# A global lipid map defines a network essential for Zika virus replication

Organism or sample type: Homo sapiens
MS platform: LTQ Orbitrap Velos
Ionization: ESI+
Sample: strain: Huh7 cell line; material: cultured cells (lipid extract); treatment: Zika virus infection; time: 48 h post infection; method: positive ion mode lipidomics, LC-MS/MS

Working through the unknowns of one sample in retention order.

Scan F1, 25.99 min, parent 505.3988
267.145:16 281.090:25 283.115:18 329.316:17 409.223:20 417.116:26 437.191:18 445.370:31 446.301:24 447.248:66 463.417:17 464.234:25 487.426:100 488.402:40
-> Ion formula probably C30H53N2O4+. This scan alone may not settle the call.

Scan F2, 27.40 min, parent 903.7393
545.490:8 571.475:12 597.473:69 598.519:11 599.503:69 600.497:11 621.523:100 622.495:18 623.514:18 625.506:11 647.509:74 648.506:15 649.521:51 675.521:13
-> Ion formula probably C59H99O6+.
Assigned peaks: 599.503 = C39H67O4+ | 621.523 = C42H69O3+ | 622.495 = C41H66O4+• | 649.521 = C43H69O4+

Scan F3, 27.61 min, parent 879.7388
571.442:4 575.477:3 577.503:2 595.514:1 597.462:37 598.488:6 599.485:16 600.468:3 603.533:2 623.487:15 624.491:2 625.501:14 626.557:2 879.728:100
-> Ion formula C55H100NaO6+; adduct and structure open. This scan alone may not settle the call.

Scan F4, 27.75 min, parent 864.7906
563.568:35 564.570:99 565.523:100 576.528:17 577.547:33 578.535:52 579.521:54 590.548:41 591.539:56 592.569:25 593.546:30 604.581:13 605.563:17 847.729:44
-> Ion formula probably C54H104NO6+. What was isolated is the M+2 isotope of that ion.

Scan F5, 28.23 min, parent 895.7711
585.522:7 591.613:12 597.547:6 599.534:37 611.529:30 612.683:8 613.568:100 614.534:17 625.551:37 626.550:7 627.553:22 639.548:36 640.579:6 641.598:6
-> Ion formula C56H104NaO6+; adduct and structure open. This scan alone may not settle the call.

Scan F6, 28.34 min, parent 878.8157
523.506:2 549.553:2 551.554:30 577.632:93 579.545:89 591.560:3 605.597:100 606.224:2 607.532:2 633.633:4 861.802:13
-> Ion formula probably C55H108NO6+.

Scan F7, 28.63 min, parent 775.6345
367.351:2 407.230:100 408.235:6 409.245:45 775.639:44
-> Ion formula probably C53H84NaO2+. Another ion of the same compound would help confirm this. Some main peaks are unassigned, so the spectrum may be mixed.

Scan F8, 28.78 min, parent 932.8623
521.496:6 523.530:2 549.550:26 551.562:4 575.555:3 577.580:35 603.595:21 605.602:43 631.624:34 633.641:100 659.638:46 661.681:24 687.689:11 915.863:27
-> Ion formula probably C59H114NO6+. Confidence 0.77.
Assigned peaks: 915.863 = C59H113NO5+•
